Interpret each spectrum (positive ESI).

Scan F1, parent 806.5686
TALL: 747.496 [C41H73NaO8P+ loss of C3H9N], 623.502
MEDIUM: 806.569 [precursor], 601.521 [C39H69O4+], 146.982 [C2H5NaO4P+]
SHORT: 491.255, 184.074
Result: Probably PC 36:3, C44H82NO8P, as [M+Na]+. Retention 1163 s.

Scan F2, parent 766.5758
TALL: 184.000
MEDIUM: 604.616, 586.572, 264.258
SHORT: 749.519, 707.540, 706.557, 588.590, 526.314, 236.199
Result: Best ion formula, uncertain: C44H81NO7P+. A better scan would help confirm this. Retention 1173 s.

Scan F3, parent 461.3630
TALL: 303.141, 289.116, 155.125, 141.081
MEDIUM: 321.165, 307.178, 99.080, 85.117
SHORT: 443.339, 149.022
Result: Best ion formula, uncertain: C29H49O4+. A better scan would help confirm this. Much of the strong signal is not assigned to this ion. Retention 1177 s.

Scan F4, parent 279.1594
TALL: 149.024 [C8H5O3+ loss of C8H18O]
SHORT: 279.156 [precursor]
Result: Ion C16H23O4+, likely [M+H]+ of C16H22O4; structure open. Retention 1180 s.
Chance of each structure for C16H22O4 [M+H]+: Dibutyl phthalate, CCCCOC(=O)c1ccccc1C(=O)OCCCC: 0.30 | Diisobutyl phthalate, CC(C)COC(=O)c1ccccc1C(=O)OCC(C)C: 0.06 | Octyl hydrogen phthalate, CCCCCCCCOC(=O)c1ccccc1C(=O)O: 0.06 | none of these: 0.58

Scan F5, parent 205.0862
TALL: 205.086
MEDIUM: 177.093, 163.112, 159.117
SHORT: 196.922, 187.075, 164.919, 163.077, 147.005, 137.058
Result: The ion is C12H13O3+. A better scan would help confirm this. Retention 1185 s.

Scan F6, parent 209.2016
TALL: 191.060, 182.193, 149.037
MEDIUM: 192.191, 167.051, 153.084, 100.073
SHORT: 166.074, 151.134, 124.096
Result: The ion is C13H25N2+. A better scan would help confirm this. Retention 1188 s.

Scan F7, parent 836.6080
TALL: 184.039 [C11H6NO2+]
MEDIUM: 185.028
SHORT: 776.657, 580.346, 579.275, 479.388, 478.409, 186.101
Result: Best ion formula, uncertain: C44H86NO13+. A better scan would help confirm this. Retention 1203 s.

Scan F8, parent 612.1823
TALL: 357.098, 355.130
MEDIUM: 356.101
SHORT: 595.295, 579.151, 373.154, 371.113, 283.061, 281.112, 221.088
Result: Likely siloxane background ion. A better scan would help confirm this. Retention 1220 s.

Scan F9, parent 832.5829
TALL: 649.518
MEDIUM: 773.512 [C43H75NaO8P+ loss of C3H9N], 627.537 [C41H71O4+], 146.982 [C2H5NaO4P+]
SHORT: 832.586 [precursor], 489.239 [C25H39NaO6P+], 341.306 [C21H41O3+]
Result: A weak lead: PC 38:4, C46H84NO8P, [M+Na]+. Retention 1236 s.

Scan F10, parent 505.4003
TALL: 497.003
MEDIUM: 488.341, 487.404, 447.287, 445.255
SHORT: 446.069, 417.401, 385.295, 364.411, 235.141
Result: Best ion formula, uncertain: C30H53N2O4+. A better scan would help confirm this. Much of the strong signal is not assigned to this ion. Retention 1238 s.

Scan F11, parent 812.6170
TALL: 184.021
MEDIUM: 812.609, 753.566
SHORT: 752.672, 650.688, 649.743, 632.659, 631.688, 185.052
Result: The ion is C46H87NO8P+. A better scan would help confirm this. Retention 1249 s.

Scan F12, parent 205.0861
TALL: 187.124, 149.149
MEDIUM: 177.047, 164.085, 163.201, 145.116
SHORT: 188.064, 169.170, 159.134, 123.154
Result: Best ion formula, uncertain: C12H13O3+. A better scan would help confirm this. Much of the strong signal is not assigned to this ion. Retention 1250 s.

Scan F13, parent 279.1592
TALL: 149.024 [C8H5O3+ loss of C8H18O]
SHORT: 279.157 [precursor], 109.101
Result: Tentatively Dibutyl phthalate, CCCCOC(=O)c1ccccc1C(=O)OCCCC or a related isomer (C16H22O4, [M+H]+). Class: Benzene and substituted derivatives. Retention 1251 s.
Chance of each structure for C16H22O4 [M+H]+: Dibutyl phthalate, CCCCOC(=O)c1ccccc1C(=O)OCCCC: 0.52 | Octyl hydrogen phthalate, CCCCCCCCOC(=O)c1ccccc1C(=O)O: 0.04 | Diisobutyl phthalate, CC(C)COC(=O)c1ccccc1C(=O)OCC(C)C: 0.03 | none of these: 0.41

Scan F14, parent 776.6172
TALL: 522.371
MEDIUM: 744.660, 390.304, 184.074 [C5H15NO4P+]
SHORT: 759.610, 758.702, 652.625 [C41H82NO4+ loss of C2H5O4P], 392.389 [C26H50NO+], 387.411, 185.110
Result: A weak lead: PC 35:0, C43H86NO8P, [M+H]+. Retention 1256 s.

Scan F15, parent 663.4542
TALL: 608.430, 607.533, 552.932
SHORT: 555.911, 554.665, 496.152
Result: The ion is C42H64O4P+. A better scan would help confirm this. Much of the strong signal is not assigned to this ion. Retention 1257 s.

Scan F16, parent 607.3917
TALL: 495.267 [C30H40O4P+ loss of C8H16]
MEDIUM: 551.330 [C34H48O4P+ loss of C4H8], 439.204 [C26H32O4P+ loss of C12H24]
SHORT: 607.393 [precursor], 383.141
Result: Ion C38H56O4P+, likely [M+H]+ of C38H55O4P; structure open. Retention 1258 s.
Chance of each structure for C38H55O4P [M+H]+: CC(C)(C)c1ccc(OP(=O)(Oc2ccc(C(C)(C)C)cc2C(C)(C)C)Oc2ccc(C(C)(C)C)cc2C(C)(C)C)cc1 (in silico): 0.16 | (2-tert-butylphenyl) bis(2,4-ditert-butylphenyl) phosphate, CC(C)(C)c1ccc(OP(=O)(Oc2ccccc2C(C)(C)C)Oc2ccc(C(C)(C)C)cc2C(C)(C)C)c(C(C)(C)C)c1: 0.04 | none of these: 0.80

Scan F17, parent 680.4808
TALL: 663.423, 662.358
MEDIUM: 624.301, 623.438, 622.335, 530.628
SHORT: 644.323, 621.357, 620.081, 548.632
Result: Best ion formula, uncertain: C42H67NO4P+. Another ion of the same compound would help confirm this. Retention 1260 s.

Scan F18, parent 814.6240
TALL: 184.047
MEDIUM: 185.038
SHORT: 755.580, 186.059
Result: Best ion formula, uncertain: C46H87NO8P+. What was isolated is the M+2 isotope of that ion. Retention 1274 s.

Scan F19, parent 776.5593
TALL: 392.255 [C19H39NO5P+]
MEDIUM: 758.568, 385.254 [C28H33O+]
Result: A weak lead: PE 40:5, C45H80NO8P, [M+H-H2O]+. Retention 1280 s.

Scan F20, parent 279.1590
TALL: 149.024 [C8H5O3+ loss of C8H18O]
SHORT: 279.158 [precursor]
Result: Ion C16H23O4+, likely [M+H]+ of C16H22O4; structure open. Retention 1280 s.
Chance of each structure for C16H22O4 [M+H]+: Diisobutyl phthalate, CC(C)COC(=O)c1ccccc1C(=O)OCC(C)C: 0.30 | Dibutyl phthalate, CCCCOC(=O)c1ccccc1C(=O)OCCCC: 0.07 | Octyl hydrogen phthalate, CCCCCCCCOC(=O)c1ccccc1C(=O)O: 0.06 | none of these: 0.57

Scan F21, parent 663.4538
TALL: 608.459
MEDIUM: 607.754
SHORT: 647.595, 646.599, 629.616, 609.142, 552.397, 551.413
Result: The ion is C42H64O4P+. A better scan would help confirm this. Much of the strong signal is not assigned to this ion. Retention 1281 s.

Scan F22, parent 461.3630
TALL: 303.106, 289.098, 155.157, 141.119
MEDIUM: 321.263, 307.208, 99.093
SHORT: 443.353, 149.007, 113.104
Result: The ion is C29H49O4+. A better scan would help confirm this. Much of the strong signal is not assigned to this ion. Retention 1285 s.

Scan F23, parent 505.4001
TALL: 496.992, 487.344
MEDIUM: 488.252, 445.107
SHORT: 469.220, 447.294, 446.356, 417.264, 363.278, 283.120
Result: Best ion formula, uncertain: C30H53N2O4+. A better scan would help confirm this. Much of the strong signal is not assigned to this ion. Retention 1288 s.

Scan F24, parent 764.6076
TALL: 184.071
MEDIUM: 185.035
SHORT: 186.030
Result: Best ion formula, uncertain: C42H85NO8P+. What was isolated is the M+2 isotope of that ion. Retention 1307 s.

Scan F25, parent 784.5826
TALL: 601.518, 579.536 [C37H71O4+], 146.982 [C2H5NaO4P+]
MEDIUM: 725.511 [C39H75NaO8P+ loss of C3H9N]
SHORT: 784.585 [precursor], 469.270, 441.239 [C21H39NaO6P+]
Result: Best ion formula, uncertain: C42H84NNaO8P+. Retention 1307 s.

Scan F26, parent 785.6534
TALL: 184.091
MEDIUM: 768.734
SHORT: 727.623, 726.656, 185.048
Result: Best ion formula, uncertain: C45H90N2O6P+. Much of the strong signal is not assigned to this ion. Retention 1312 s.

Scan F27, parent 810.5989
TALL: 627.534, 605.552 [C39H73O4+], 146.982 [C2H5NaO4P+]
MEDIUM: 751.527 [C41H77NaO8P+ loss of C3H9N]
SHORT: 810.601 [precursor], 628.539, 606.556, 467.254 [C23H41NaO6P+], 265.253, 184.074
Result: The ion is C44H86NNaO8P+. A better scan would help confirm this. Retention 1313 s.

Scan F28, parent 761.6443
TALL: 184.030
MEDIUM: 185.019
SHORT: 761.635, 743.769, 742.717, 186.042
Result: Best ion formula, uncertain: C43H88N2O6P+. What was isolated is the M+2 isotope of that ion. Retention 1318 s.

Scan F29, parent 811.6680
TALL: 184.066
MEDIUM: 794.707, 753.629 [C44H86N2O5P+ loss of C3H6O], 752.651
SHORT: 629.715, 628.584, 185.055
Result: Probably SM 42:3;O2, C47H91N2O6P, as [M+H]+. A better scan would help confirm this. Retention 1320 s.

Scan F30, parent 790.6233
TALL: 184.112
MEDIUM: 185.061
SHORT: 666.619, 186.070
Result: A weak lead: PC 36:1, C44H86NO8P, [M+H]+. What was isolated is the M+2 isotope of that ion. Retention 1320 s.

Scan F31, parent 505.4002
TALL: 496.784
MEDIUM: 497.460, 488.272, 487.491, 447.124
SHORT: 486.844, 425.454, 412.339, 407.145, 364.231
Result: Best ion formula, uncertain: C30H53N2O4+. A better scan would help confirm this. Much of the strong signal is not assigned to this ion. Retention 1326 s.

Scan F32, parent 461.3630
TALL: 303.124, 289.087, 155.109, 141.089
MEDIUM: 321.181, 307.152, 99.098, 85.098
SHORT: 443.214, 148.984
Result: Best ion formula, uncertain: C29H49O4+. A better scan would help confirm this. Much of the strong signal is not assigned to this ion. Retention 1340 s.

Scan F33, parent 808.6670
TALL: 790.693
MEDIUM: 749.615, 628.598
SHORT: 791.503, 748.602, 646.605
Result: Best ion formula, uncertain: C48H90NO8+. Much of the strong signal is not assigned to this ion. Retention 1344 s.

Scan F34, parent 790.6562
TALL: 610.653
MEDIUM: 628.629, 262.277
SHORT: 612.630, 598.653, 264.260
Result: The ion is C48H88NO7+. A better scan would help confirm this. Retention 1346 s.

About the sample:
Sample origin: Homo sapiens
MS platform: LTQ Velos ETD
Clinical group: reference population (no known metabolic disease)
Method: lipidomics LC-MS/MS positive mode
Material: cerebrospinal fluid
Dataset: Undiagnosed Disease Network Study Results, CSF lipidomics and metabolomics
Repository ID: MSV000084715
